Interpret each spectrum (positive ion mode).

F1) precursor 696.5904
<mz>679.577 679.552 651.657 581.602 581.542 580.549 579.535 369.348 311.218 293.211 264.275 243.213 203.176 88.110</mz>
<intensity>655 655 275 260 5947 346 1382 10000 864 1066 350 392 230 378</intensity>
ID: Tentative composition C45H78NO4+. This scan alone may not settle the call. Observed at 8.8 min.

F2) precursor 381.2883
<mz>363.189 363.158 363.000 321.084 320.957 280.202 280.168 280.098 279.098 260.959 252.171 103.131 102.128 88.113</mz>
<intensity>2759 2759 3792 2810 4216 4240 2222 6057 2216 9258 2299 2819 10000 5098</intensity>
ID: Low-mass fragments fit 102.128 C6H16N+, 88.113 C5H14N+. Formula: undetermined. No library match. Observed at 13.5 min.

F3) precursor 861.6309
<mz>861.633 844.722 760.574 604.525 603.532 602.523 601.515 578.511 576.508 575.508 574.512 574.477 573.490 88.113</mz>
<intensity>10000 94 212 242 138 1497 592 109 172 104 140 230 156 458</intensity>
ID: Tentative composition C53H90KO6+. Observed at 9.6 min.
Fragment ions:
- m/z 573.490 C37H65O4+
- m/z 574.477 C40H62O2+•
- m/z 575.508 C37H67O4+
- m/z 576.508 C37H68O4+•
- m/z 601.515 C41H70K+
- m/z 602.523 C41H71K+•
- m/z 603.532 C39H71O4+
- m/z 760.574 C48H81KO4+•
- m/z 861.633 C53H90KO6+ precursor

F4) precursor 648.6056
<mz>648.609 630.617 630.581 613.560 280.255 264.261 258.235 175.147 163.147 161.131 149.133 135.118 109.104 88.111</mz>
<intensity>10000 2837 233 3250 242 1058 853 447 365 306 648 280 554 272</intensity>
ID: Low-mass fragments fit 149.133 C11H17+, 88.111 C5H14N+. Formula: undetermined. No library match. Observed at 8.9 min.

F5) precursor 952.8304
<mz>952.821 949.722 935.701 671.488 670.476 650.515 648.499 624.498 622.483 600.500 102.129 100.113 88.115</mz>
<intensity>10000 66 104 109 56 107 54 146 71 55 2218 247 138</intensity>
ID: Low-mass fragments fit 102.129 C6H16N+, 100.113 C6H14N+. Formula: undetermined. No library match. Observed at 9.9 min.

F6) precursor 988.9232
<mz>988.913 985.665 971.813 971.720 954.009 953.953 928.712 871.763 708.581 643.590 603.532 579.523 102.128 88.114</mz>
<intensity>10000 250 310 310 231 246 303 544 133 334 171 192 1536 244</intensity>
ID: Tentative composition C63H122NO6+. Observed at 10.9 min.

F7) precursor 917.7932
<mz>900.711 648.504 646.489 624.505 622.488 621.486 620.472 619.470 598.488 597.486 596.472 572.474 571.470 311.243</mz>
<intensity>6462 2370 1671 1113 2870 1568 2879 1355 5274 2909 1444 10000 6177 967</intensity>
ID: Tentative composition C57H106NO7+. What was isolated is the M+1 isotope of that ion. Observed at 9.6 min.

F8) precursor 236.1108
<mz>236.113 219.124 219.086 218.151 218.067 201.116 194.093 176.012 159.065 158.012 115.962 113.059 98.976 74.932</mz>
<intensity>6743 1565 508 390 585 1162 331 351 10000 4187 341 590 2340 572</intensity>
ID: [M+NH4]+ of C9H14O6; probably triacetin, CC(=O)OCC(COC(C)=O)OC(C)=O or a near isomer. Observed at 15.6 min.
Fragment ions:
- m/z 113.059 C6H9O2+
- m/z 159.065 C7H11O4+ (C2H7NO2 lost)
- m/z 219.086 C9H15O6+ (NH3 lost)
- m/z 236.113 C9H18NO6+ precursor
Ranked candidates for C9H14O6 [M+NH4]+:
- 0.36 triacetin, CC(=O)OCC(COC(C)=O)OC(C)=O
- 0.64 none of these

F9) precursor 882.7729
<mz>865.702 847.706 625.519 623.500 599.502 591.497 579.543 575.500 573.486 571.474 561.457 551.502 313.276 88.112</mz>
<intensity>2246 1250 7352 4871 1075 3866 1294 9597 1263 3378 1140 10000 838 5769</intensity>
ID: Tentative composition C53H104NO8+. This scan alone may not settle the call. Observed at 9.4 min.

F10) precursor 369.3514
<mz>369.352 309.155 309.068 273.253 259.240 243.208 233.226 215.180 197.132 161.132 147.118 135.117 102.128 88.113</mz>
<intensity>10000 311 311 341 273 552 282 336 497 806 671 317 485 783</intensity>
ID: Ion formula C27H45+; adduct and structure open. Possibly formed in the source. Observed at 16.2 min.

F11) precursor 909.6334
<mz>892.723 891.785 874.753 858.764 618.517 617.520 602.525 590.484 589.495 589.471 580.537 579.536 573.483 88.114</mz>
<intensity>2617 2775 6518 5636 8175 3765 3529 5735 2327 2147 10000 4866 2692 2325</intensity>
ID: Tentative composition C57H90KO6+. Observed at 9.4 min.
Fragment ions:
- m/z 573.483 C39H66K+
- m/z 579.536 C37H71O4+
- m/z 589.471 C39H66KO+
- m/z 602.525 C39H70O4+•

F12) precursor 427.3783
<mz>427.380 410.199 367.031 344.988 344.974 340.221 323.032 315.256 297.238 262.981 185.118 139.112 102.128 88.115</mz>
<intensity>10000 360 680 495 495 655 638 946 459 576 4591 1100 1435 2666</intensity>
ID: Low-mass fragments fit 139.112 C9H15O+, 102.128 C6H16N+. Formula: undetermined. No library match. Observed at 14.5 min.

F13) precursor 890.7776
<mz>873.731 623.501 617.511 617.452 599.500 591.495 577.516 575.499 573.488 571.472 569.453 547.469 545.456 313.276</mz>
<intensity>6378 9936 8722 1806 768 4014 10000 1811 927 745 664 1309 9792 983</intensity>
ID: Tentative composition C55H104NO7+. Observed at 9.8 min.
Fragment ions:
- m/z 545.456 C35H61O4+
- m/z 547.469 C35H63O4+
- m/z 573.488 C37H65O4+
- m/z 577.516 C37H69O4+
- m/z 591.495 C37H67O5+
- m/z 617.511 C39H69O5+

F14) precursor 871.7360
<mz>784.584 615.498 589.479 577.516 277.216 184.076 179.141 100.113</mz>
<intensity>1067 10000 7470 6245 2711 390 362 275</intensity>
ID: Tentative composition C55H99O7+. Observed at 9.4 min.
Fragment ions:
- m/z 277.216 C18H29O2+
- m/z 577.516 C37H69O4+
- m/z 589.479 C37H65O5+
- m/z 615.498 C39H67O5+

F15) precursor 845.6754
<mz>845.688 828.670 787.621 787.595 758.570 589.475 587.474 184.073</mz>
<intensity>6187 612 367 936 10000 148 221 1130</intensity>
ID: Tentative composition C47H94N2O8P+. Observed at 9.0 min.
Fragment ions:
- m/z 184.073 C5H15NO4P+
- m/z 758.570 C42H81NO8P+ (C5H13N lost)
- m/z 787.595 C43H84N2O8P+ (C4H10 lost)

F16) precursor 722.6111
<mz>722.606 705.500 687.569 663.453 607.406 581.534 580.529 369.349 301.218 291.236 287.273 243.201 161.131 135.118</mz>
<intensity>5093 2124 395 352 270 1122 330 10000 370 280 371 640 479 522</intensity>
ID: Tentative composition C47H80NO4+. This scan alone may not settle the call. Observed at 8.7 min.

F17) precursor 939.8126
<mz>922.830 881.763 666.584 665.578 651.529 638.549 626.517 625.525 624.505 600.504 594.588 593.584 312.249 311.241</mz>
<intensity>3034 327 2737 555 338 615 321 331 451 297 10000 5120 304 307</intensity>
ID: Tentative composition C59H107N2O6+. Another ion of the same compound would help confirm this. Observed at 11.1 min.
Fragment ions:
- m/z 593.584 C39H77O3+
- m/z 594.588 C41H74N2+•
- m/z 638.549 C42H72NO3+
- m/z 666.584 C44H76NO3+

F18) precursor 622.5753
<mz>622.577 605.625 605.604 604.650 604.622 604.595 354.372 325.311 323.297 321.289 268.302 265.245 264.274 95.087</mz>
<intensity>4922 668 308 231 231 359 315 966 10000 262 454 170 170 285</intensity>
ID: Tentative composition C39H76NO4+. Observed at 9.0 min.
Fragment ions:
- m/z 323.297 C21H39O2+
- m/z 325.311 C21H41O2+
- m/z 622.577 C39H76NO4+ precursor
Ranked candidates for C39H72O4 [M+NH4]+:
- 0.17 2-[(Z)-octadec-9-enoyl]oxypropyl (Z)-octadec-9-enoate, CCCCCCCCC=CCCCCCCCC(=O)OCC(C)OC(=O)CCCCCCCC=CCCCCCCCC
- 0.08 3-[(Z)-octadec-9-enoyl]oxypropyl (Z)-octadec-9-enoate, CCCCCCCCC=CCCCCCCCC(=O)OCCCOC(=O)CCCCCCCC=CCCCCCCCC
- 0.75 none of these

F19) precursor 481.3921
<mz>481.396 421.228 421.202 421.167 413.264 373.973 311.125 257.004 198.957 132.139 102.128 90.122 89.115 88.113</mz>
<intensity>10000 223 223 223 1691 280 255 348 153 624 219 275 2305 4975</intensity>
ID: Low-mass fragments fit 132.139 C7H18NO+, 88.113 C5H14N+. Formula: undetermined. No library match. Observed at 14.8 min.

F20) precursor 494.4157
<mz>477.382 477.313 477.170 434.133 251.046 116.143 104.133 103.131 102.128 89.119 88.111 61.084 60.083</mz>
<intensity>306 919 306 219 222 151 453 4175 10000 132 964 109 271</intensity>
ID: Low-mass fragments fit 102.128 C6H16N+, 88.111 C5H14N+. Formula: undetermined. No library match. Observed at 11.0 min.

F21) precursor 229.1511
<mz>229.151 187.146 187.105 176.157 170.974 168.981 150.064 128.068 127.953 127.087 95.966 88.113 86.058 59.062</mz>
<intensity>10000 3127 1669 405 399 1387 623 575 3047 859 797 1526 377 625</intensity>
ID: Losses from the precursor: C3H6 to 187.105. Low-mass fragments fit 88.113 C5H14N+. Formula: undetermined. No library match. Observed at 18.2 min.

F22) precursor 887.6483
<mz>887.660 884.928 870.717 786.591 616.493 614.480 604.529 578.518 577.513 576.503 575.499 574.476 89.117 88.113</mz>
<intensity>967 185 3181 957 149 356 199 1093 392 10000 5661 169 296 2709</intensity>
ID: Tentative composition C55H92KO6+. Observed at 9.7 min.
Fragment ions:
- m/z 575.499 C39H68K+
- m/z 576.503 C39H69K+•
- m/z 578.518 C39H71K+•
- m/z 887.660 C55H92KO6+ precursor

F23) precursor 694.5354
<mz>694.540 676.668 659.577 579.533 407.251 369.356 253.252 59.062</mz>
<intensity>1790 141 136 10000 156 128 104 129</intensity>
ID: Tentative composition C39H77KNO6+. Another ion of the same compound would help confirm this. Observed at 8.6 min.
Fragment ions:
- m/z 579.533 C37H71O4+
- m/z 694.540 C39H77KNO6+ precursor

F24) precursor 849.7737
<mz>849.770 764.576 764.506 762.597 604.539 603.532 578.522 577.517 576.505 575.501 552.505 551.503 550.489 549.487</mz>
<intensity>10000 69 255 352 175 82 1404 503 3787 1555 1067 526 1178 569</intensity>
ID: Tentative composition C53H102NO6+. What was isolated is the M+1 isotope of that ion. Observed at 12.2 min.

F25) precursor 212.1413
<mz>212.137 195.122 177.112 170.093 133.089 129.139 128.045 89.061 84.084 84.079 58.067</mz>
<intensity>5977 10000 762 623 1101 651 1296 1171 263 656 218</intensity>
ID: Low-mass fragments fit 129.139 C7H17N2+, 89.061 C4H9O2+. Formula: undetermined. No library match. Observed at 19.4 min.

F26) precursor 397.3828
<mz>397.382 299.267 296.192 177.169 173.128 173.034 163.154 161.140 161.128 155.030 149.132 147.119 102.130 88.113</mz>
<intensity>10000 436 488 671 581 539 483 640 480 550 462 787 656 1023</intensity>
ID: Low-mass fragments fit 161.140 C6H17N4O+, 149.132 C11H17+, 88.113 C5H14N+. Formula: undetermined. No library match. Observed at 11.2 min.

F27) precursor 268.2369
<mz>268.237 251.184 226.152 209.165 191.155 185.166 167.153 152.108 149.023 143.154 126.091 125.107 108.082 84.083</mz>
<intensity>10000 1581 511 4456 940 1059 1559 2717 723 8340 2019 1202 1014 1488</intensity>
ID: Losses from the precursor: C3H9N to 209.165. Low-mass fragments fit 143.154 C8H19N2+, 125.107 C7H13N2+. Ranked ion formulas (unconfirmed): C15H30N3O+ (score 0.38, explains 61%). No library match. Observed at 14.3 min.

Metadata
Species: Mus musculus
Material: plasma
Genotype: db/db
Health: diabetic
Enos background: +/+
Data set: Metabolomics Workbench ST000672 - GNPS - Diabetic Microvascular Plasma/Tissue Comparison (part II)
